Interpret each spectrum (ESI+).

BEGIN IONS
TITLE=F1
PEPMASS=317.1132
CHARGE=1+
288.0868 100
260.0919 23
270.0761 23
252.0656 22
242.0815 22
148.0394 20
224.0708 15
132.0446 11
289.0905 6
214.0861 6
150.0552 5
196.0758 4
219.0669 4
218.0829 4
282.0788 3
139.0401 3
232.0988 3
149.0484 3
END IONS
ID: Likely calcium adduct ion: CaC10H24NO6Na+. (p = 0.59). Retention 4.3 min.

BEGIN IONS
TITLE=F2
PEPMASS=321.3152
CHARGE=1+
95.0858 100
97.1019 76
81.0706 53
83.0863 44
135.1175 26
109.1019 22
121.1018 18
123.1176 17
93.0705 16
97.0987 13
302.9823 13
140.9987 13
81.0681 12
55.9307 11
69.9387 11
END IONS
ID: Likely formula C22H40O ([M+H]+, ion C22H41O+). (p = 0.81). Retention 11.6 min.

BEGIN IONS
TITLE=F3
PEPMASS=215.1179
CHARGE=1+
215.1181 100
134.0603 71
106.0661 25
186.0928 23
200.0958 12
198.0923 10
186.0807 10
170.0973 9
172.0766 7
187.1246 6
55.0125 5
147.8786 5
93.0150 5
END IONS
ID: Neutral losses: NH3 to 198.0923, CH3NO to 170.0973. Likely formula C13H14N2O ([M+H]+, ion C13H15N2O+). (p = 0.89). Retention 4.6 min.

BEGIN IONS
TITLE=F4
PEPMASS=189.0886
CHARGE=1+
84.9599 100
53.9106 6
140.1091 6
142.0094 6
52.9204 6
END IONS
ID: Best ion formula, uncertain: C10H14NaO2+. Much of the strong signal is not assigned to this ion. Retention 8.0 min.

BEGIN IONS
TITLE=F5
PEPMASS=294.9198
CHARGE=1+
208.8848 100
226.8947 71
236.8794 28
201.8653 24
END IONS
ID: Reads as inorganic or metal-containing ion. (p = 0.80). Retention 12.9 min.

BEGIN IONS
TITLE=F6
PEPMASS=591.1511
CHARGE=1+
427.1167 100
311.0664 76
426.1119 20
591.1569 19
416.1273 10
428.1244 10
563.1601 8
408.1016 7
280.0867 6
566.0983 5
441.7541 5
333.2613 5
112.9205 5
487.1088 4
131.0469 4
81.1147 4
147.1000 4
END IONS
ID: Tentative formulas, best first: C32H23N4O8+ 0.09. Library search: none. Retention 4.6 min.

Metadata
Instrument: Thermo Fusion
Material: metabolite standards
Run type: standard
Project: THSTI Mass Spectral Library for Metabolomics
